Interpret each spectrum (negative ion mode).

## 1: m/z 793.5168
61.988 7
71.014 10 C3H3O2-
78.959 6
78.986 10 CH3O2S-
79.957 19
80.965 100 HO3S-
85.030 4 C4H5O2-
94.981 23 CH3O3S-
106.981 5 C2H3O3S-
122.976 6 C2H3O4S-
134.976 8 C3H3O4S-
148.992 8 C4H5O4S-
152.986 7 C3H5O5S-
164.987 15 C4H5O5S-
225.007 23 C6H9O7S-
255.233 5 C16H31O2-
537.275 4 C25H45O10S-
793.518 90 precursor
Ion C41H77O12S-, likely [M-H]- of C41H78O12S; structure open. Class: Glycerolipids. Energy setting: 27.5.

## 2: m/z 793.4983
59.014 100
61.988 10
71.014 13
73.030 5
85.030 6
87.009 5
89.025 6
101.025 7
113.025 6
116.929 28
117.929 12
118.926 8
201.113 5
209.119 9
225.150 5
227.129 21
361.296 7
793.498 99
Low-mass fragments fit 113.025 C5H5O3-, 101.025 C4H5O3-, 89.025 C3H5O3-, 87.009 C3H3O3-, 85.030 C4H5O2-, 71.014 C3H3O2-, 59.014 C2H3O2-. Energy setting: 27.5.

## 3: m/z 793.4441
71.014 9 C3H3O2-
78.986 7 CH3O2S-
79.957 15
80.965 75 HO3S-
87.009 3 C3H3O3-
94.981 17 CH3O3S-
122.976 6 C2H3O4S-
125.025 4 C6H5O3-
134.976 5 C3H3O4S-
148.992 7 C4H5O4S-
152.986 6 C3H5O5S-
164.987 14 C4H5O5S-
225.007 24 C6H9O7S-
509.169 3 C21H33O12S-
793.443 100 precursor
A weak lead: SQDG 30:2;O2, C39H70O14S, [M-H]-. Energy setting: 27.5.

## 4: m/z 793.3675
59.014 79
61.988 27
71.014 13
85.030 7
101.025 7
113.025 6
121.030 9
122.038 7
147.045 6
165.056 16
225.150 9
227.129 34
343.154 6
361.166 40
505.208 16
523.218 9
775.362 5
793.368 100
Low-mass fragments fit 113.025 C5H5O3-, 101.025 C4H5O3-, 85.030 C4H5O2-, 71.014 C3H3O2-, 59.014 C2H3O2-. Energy setting: 27.5.

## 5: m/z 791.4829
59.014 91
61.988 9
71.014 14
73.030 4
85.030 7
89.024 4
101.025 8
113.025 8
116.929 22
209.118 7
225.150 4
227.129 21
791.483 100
Low-mass fragments fit 113.025 C5H5O3-, 101.025 C4H5O3-, 85.030 C4H5O2-, 71.014 C3H3O2-, 59.014 C2H3O2-. Energy setting: 27.5.

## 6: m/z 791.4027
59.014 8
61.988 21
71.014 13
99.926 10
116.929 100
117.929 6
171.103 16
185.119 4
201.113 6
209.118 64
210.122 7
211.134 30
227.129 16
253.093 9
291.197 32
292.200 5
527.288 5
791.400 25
Low-mass fragments fit 171.103 C9H15O3-, 71.014 C3H3O2-, 59.014 C2H3O2-. Energy setting: 27.5.

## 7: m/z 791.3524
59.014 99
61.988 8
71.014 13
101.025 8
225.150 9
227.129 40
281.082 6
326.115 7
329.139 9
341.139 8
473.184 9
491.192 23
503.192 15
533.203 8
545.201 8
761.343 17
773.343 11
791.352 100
Losses from the precursor: H2O to 773.343, CH2O to 761.343. Low-mass fragments fit 101.025 C4H5O3-, 71.014 C3H3O2-, 59.014 C2H3O2-. Energy setting: 27.5.

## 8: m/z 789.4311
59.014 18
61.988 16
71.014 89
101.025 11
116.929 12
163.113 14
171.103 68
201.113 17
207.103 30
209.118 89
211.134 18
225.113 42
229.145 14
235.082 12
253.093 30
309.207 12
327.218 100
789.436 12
Low-mass fragments fit 171.103 C9H15O3-, 163.113 C11H15O-, 101.025 C4H5O3-, 71.014 C3H3O2-, 59.014 C2H3O2-. Energy setting: 27.5.

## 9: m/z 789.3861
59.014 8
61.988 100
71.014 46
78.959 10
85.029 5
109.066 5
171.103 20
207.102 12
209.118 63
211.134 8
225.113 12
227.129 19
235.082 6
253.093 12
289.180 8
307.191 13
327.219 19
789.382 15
Low-mass fragments fit 171.103 C9H15O3-, 109.066 C7H9O-, 85.029 C4H5O2-, 71.014 C3H3O2-, 59.014 C2H3O2-. Energy setting: 27.5.

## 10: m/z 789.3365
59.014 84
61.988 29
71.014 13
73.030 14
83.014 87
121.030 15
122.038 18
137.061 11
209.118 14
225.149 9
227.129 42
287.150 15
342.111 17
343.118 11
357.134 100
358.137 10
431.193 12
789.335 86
Low-mass fragments fit 137.061 C8H9O2-, 83.014 C4H3O2-, 73.030 C3H5O2-, 71.014 C3H3O2-, 59.014 C2H3O2-. Energy setting: 27.5.

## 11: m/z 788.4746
59.014 14 C2H3O2-
61.988 19
78.959 19 O3P-
79.957 4
80.965 22
94.981 5
209.118 23 C12H17O3-
225.007 5
279.233 100 C18H31O2-
280.236 11
714.437 55 C37H65NO10P-
715.441 12
728.452 5 C38H67NO10P-
Tentative composition C40H71NO12P-. Energy setting: 27.5.

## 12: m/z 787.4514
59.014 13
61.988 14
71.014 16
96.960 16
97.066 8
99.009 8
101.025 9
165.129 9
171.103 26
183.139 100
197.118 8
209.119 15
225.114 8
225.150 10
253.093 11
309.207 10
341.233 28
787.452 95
Low-mass fragments fit 171.103 C9H15O3-, 165.129 C11H17O-, 101.025 C4H5O3-, 99.009 C4H3O3-, 97.066 C6H9O-, 71.014 C3H3O2-, 59.014 C2H3O2-. Energy setting: 27.5.

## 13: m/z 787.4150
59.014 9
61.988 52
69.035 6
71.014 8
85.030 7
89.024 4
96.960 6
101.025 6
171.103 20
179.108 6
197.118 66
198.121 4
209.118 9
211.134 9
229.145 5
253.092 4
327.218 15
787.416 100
Low-mass fragments fit 171.103 C9H15O3-, 101.025 C4H5O3-, 89.024 C3H5O3-, 85.030 C4H5O2-, 71.014 C3H3O2-, 69.035 C4H5O-, 59.014 C2H3O2-. Energy setting: 27.5.

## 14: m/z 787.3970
61.988 21
71.014 11 C3H3O2-
78.986 8 CH3O2S-
79.957 18
80.965 100 HO3S-
94.981 21 CH3O3S-
106.981 5 C2H3O3S-
122.976 5 C2H3O4S-
125.025 4 C6H5O3-
134.976 7 C3H3O4S-
148.992 8 C4H5O4S-
152.986 8 C3H5O5S-
164.986 17 C4H5O5S-
206.997 4 C6H7O6S-
225.007 25 C6H9O7S-
787.397 95 precursor
Tentative composition C39H63O14S-. Energy setting: 27.5.

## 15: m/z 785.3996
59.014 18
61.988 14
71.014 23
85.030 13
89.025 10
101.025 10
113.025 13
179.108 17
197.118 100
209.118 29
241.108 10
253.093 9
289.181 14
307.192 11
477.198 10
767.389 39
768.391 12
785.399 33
Low-mass fragments fit 113.025 C5H5O3-, 101.025 C4H5O3-, 89.025 C3H5O3-, 85.030 C4H5O2-, 71.014 C3H3O2-, 59.014 C2H3O2-. Energy setting: 27.5.

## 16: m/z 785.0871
123.009 5
125.025 17 C6H5O3-
158.061 4
169.015 14 C7H5O5-
201.019 4
203.035 9 C11H7O4-
229.014 10
231.030 10 C12H7O5-
249.040 22 C12H9O6-
257.009 8
275.020 38 C13H7O7-
300.999 100
302.003 8
382.115 6
483.078 5
785.086 36 precursor
Ion C34H25O22-, likely [M-H]- of C34H26O22; structure open. Class: Tannins. Energy setting: 27.5.
Chance of each structure for C34H26O22 [M-H]-: Tellimagrandin I, O=CC(OC(=O)c1cc(O)c(O)c(O)c1)C(OC(=O)c1cc(O)c(O)c(O)c1)C1OC(=O)c2cc(O)c(O)c(O)c2-c2c(cc(O)c(O)c2O)C(=O)OCC1O: 0.09; O=C(OCC1OC(OC(=O)c2cc(O)c(O)c(O)c2)C(O)C2OC(=O)c3cc(O)c(O)c(O)c3-c3c(cc(O)c(O)c3O)C(=O)OC12)c1cc(O)c(O)c(O)c1: 0.06; none of these: 0.85

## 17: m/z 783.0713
185.025 4
201.019 6
203.035 5 C11H7O4-
229.014 12
231.030 4 C12H7O5-
257.009 10
258.016 4
275.020 33 C13H7O7-
300.999 100
302.002 8
481.062 6
783.071 28 precursor
[M-H]- of C34H24O22; a weak lead is O=C1OC2C(O)OC3COC(=O)c4cc(O)c(O)c(O)c4-c4c(cc(O)c(O)c4O)C(=O)OC3C2OC(=O)c2cc(O)c(O)c(O)c2-c2cc1c(O)c(O)c2O or something close to it. Class: Tannins. Energy setting: 27.5.
Chance of each structure for C34H24O22 [M-H]-: Pedunculagin, O=C1OCC2OC(O)C3OC(=O)c4cc(O)c(O)c(O)c4-c4c(cc(O)c(O)c4O)C(=O)OC3C2OC(=O)c2cc(O)c(O)c(O)c2-c2c1cc(O)c(O)c2O: 0.35; O=C1OCC2OC(O)C3OC(=O)c4cc(O)c(O)c(O)c4-c4c(cc(O)c(O)c4O)C(=O)OC2C3OC(=O)c2cc(O)c(O)c(O)c2-c2c1cc(O)c(O)c2O: 0.05; O=C1OC2C(O)OC3COC(=O)c4cc(O)c(O)c(O)c4-c4c(cc(O)c(O)c4O)C(=O)OC3C2OC(=O)c2cc(O)c(O)c(O)c2-c2cc1c(O)c(O)c2O: 0.04; O=C1OCC2OC3OC(=O)c4cc(O)c(O)c(O)c4-c4c(cc(O)c(O)c4O)C(=O)OC(C3O)C2OC(=O)c2cc(O)c(O)c(O)c2-c2c1cc(O)c(O)c2O: 0.03; none of these: 0.53

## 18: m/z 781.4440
71.014 10 C3H3O2-
78.986 9 CH3O2S-
79.957 18
80.965 100 HO3S-
94.981 22 CH3O3S-
106.981 5 C2H3O3S-
122.976 6 C2H3O4S-
125.025 4 C6H5O3-
134.976 7 C3H3O4S-
148.992 9 C4H5O4S-
152.987 8 C3H5O5S-
164.986 16 C4H5O5S-
225.007 28 C6H9O7S-
781.443 100 precursor
A weak lead: SQDG 29:1;O2, C38H70O14S, [M-H]-. Energy setting: 27.5.

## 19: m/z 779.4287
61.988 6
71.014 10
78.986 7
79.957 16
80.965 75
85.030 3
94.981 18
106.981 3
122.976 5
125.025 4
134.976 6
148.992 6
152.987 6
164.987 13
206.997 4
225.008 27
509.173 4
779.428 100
Low-mass fragments fit 125.025 C6H5O3-, 71.014 C3H3O2-. Energy setting: 27.5.

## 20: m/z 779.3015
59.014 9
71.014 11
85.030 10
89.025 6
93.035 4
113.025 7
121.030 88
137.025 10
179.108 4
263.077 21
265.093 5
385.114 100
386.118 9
Low-mass fragments fit 113.025 C5H5O3-, 89.025 C3H5O3-, 85.030 C4H5O2-, 71.014 C3H3O2-, 59.014 C2H3O2-. Energy setting: 27.5.

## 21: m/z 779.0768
107.014 7
121.030 7 C7H5O2-
151.004 27
178.999 13
255.030 4
300.999 52
301.035 100 C15H9O7-
302.039 8
477.068 63
478.071 9
Tentative composition C35H23O21-. Energy setting: 27.5.

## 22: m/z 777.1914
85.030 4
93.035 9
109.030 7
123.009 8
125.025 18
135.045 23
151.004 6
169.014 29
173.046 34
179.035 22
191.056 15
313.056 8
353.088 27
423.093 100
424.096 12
Low-mass fragments fit 173.046 C7H9O5-, 125.025 C6H5O3-, 109.030 C6H5O2-, 93.035 C6H5O-. Energy setting: 27.5.

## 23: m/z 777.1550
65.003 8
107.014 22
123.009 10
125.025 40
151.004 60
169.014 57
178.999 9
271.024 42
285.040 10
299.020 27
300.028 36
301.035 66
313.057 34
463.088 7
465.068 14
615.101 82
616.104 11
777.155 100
Low-mass fragments fit 125.025 C6H5O3-. Energy setting: 27.5.

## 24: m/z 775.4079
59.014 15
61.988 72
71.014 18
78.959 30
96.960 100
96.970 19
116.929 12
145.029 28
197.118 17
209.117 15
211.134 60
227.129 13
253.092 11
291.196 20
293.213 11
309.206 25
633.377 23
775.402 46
Low-mass fragments fit 71.014 C3H3O2-, 59.014 C2H3O2-. Energy setting: 27.5.

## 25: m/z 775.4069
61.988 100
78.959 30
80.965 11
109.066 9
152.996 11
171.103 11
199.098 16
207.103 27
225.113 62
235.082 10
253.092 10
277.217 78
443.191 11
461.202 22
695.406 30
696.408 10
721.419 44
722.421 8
Low-mass fragments fit 171.103 C9H15O3-, 109.066 C7H9O-. Energy setting: 27.5.

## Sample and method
Organism listed for the study: Quercus aliena var. acutiserrata
MS platform: Q Exactive
Title: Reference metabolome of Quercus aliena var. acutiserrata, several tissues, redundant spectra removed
